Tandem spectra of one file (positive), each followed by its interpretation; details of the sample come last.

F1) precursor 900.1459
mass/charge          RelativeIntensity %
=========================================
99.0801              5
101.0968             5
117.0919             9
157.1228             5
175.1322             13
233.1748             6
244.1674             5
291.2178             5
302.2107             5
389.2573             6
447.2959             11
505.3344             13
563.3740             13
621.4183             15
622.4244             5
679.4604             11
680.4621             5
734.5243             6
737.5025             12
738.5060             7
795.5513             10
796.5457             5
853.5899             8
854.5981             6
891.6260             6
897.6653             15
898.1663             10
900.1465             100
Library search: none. No confident formula. By mass alone: 157.1228 C9H17O2+, 101.0968 C6H13O+. tR 560 s.

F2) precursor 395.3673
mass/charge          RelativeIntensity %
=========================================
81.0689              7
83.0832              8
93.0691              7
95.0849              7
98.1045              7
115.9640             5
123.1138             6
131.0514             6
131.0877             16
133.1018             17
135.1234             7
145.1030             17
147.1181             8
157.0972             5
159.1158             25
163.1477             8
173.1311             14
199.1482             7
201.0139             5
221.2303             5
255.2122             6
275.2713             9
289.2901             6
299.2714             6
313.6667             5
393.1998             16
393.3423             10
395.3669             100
Tentative composition C29H47+. tR 557 s.

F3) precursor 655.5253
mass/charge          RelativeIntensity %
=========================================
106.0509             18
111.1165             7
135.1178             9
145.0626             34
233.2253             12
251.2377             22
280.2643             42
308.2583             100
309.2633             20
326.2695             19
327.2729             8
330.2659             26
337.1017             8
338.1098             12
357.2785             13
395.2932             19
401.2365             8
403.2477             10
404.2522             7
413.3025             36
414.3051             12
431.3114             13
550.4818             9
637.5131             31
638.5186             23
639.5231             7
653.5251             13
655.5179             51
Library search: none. No confident formula. Losses from the precursor: H2O to 637.5131. By mass alone: 111.1165 C8H15+. tR 561 s.

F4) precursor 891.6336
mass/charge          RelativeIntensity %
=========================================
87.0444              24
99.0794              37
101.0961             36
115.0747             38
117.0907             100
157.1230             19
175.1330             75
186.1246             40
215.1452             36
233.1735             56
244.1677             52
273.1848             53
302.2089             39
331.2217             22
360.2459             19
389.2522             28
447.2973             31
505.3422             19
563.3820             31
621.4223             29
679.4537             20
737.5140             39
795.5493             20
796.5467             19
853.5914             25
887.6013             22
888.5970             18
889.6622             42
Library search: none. No confident formula. By mass alone: 101.0961 C6H13O+, 87.0444 C4H7O2+. tR 557 s.

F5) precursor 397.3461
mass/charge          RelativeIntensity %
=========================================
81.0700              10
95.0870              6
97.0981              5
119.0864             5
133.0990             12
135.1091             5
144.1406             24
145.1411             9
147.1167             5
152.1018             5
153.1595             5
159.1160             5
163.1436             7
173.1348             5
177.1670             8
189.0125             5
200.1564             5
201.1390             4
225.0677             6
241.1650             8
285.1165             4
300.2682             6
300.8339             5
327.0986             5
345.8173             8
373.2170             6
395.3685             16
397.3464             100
Tentative composition C28H45O+. A better scan would help confirm this. tR 564 s.

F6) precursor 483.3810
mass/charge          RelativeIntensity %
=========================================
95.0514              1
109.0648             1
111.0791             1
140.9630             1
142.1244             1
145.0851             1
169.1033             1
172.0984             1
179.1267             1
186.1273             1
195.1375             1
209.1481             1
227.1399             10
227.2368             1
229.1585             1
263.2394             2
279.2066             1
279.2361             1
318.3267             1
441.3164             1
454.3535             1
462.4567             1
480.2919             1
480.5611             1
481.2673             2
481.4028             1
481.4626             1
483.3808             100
Tentative composition C32H51O3+. A better scan would help confirm this. tR 556 s.

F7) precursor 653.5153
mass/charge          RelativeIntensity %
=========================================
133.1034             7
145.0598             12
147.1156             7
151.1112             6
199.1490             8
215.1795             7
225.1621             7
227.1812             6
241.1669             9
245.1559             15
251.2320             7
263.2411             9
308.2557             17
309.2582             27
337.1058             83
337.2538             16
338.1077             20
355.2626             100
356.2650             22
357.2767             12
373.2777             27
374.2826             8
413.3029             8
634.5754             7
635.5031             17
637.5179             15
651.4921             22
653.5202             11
Likely formula C42H68O5 ([M+H]+, ion C42H69O5+). tR 563 s.

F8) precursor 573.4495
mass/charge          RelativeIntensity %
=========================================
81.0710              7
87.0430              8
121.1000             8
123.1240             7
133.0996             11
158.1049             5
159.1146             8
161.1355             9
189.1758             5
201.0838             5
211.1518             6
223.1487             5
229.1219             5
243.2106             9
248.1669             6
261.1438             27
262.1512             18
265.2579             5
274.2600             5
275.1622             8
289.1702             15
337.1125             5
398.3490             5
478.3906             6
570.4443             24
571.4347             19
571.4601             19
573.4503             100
Tentative composition C36H61O5+. A better scan would help confirm this. tR 565 s.

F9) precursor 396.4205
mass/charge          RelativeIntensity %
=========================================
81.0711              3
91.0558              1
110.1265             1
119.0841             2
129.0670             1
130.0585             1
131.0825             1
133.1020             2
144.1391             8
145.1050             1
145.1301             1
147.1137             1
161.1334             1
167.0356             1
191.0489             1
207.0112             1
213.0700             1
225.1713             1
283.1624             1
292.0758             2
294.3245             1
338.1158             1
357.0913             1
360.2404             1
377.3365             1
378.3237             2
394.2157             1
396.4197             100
Tentative composition C26H54NO+. A better scan would help confirm this. tR 564 s.

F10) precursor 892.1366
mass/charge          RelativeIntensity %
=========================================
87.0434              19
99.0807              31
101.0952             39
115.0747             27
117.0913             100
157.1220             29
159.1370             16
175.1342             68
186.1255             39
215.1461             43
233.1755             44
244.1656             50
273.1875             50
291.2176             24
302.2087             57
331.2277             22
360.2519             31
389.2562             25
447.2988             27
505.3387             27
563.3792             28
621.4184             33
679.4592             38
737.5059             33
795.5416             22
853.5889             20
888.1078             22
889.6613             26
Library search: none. No confident formula. By mass alone: 117.0913 C6H13O2+, 99.0807 C6H11O+, 87.0434 C4H7O2+. tR 559 s.

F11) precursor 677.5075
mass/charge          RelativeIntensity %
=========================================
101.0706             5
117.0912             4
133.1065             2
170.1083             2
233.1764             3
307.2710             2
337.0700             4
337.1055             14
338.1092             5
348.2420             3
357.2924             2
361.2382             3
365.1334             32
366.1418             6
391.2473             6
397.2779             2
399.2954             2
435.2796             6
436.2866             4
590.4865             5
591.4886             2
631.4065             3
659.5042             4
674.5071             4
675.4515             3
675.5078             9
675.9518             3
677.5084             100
Tentative composition C37H70N2NaO7+. A better scan would help confirm this. tR 565 s.

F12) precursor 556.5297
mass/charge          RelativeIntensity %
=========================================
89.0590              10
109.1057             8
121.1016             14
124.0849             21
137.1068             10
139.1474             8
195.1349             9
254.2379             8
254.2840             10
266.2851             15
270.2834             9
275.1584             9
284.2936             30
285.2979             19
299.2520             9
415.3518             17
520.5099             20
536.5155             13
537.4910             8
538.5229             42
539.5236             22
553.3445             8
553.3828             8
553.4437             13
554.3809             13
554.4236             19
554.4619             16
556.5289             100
The ion is C34H70NO4+. tR 563 s.

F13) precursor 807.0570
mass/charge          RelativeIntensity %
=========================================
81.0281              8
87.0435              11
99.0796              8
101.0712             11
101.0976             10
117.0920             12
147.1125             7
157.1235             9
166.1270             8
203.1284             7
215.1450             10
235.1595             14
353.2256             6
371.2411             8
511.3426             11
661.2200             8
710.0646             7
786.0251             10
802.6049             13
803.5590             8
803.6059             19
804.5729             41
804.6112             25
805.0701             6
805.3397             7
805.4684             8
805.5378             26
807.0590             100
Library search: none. No confident formula. By mass alone: 147.1125 C6H15N2O2+, 101.0712 C4H9N2O+, 87.0435 C4H7O2+. tR 565 s.

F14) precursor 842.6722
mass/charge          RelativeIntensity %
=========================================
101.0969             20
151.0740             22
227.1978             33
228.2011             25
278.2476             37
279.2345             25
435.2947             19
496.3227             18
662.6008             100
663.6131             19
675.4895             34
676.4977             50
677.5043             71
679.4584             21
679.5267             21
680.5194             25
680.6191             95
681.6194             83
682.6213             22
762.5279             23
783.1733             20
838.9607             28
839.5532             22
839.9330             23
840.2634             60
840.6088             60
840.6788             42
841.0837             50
Likely the lipid HexCer 42:2;O4 (C48H91NO10, [M+H]+). tR 565 s.

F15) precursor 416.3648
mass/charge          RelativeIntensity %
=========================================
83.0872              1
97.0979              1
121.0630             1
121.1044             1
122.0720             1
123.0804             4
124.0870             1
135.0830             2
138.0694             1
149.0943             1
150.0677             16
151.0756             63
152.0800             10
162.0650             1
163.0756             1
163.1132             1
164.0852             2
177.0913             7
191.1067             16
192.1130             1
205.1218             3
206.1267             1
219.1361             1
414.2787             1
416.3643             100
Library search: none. Candidate ion formulas, none certain: C24H51NO2P+ 0.12. By mass alone: 123.0804 C8H11O+. tR 562 s.

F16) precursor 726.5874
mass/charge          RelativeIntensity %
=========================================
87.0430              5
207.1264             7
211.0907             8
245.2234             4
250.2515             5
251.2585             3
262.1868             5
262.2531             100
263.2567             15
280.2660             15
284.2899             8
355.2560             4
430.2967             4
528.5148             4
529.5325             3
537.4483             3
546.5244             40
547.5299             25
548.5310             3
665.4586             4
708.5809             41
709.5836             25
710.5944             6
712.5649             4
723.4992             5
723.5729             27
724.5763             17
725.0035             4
Tentatively the lipid HexCer 36:2;O2 (C42H79NO8, [M+H]+). (p = 0.63). tR 556 s.
Fragment ions: 87.0430 C4H7O2+; 250.2515 C17H32N+; 262.2531 C18H32N+; 528.5148 C36H66NO+; 546.5244 C36H68NO2+; 709.5836 C42H79NO7+•

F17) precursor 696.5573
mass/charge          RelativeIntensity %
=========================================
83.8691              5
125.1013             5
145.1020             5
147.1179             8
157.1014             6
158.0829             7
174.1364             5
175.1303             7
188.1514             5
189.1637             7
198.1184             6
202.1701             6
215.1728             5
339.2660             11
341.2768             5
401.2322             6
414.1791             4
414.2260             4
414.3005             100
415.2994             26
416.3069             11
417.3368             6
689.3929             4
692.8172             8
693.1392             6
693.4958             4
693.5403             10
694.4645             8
Tentative composition C44H74NO5+. (p = 0.83). tR 565 s.
Fragment ions: 157.1014 C12H13+; 189.1637 C14H21+; 339.2660 C24H35O+; 401.2322 C24H33O5+; 414.2260 C24H32NO5+; 414.3005 C26H40NO3+; 417.3368 C27H45O3+

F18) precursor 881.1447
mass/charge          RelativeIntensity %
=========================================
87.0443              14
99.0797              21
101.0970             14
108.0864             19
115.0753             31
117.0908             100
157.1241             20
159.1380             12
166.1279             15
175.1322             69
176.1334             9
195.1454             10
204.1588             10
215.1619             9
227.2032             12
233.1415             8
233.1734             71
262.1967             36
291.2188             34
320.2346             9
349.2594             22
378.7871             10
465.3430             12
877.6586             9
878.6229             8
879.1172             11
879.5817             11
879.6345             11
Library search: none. No confident formula. By mass alone: 159.1380 C9H19O2+, 115.0753 C6H11O2+, 87.0443 C4H7O2+. tR 558 s.

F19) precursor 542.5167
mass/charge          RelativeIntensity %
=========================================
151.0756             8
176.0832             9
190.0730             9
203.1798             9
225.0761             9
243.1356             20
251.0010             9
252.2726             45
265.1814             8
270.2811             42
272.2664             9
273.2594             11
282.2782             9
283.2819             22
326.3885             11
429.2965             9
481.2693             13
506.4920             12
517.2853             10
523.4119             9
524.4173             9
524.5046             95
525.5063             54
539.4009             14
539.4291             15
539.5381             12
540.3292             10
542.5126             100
Tentative composition C33H68NO4+. tR 564 s.

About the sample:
Species: Homo sapiens
Acquired on: maXis
Preparation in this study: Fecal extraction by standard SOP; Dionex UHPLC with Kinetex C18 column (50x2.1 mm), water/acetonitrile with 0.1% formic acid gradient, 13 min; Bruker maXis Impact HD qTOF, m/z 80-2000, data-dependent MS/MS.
This injection: material: feces
Title: Danone fermentation study
Repository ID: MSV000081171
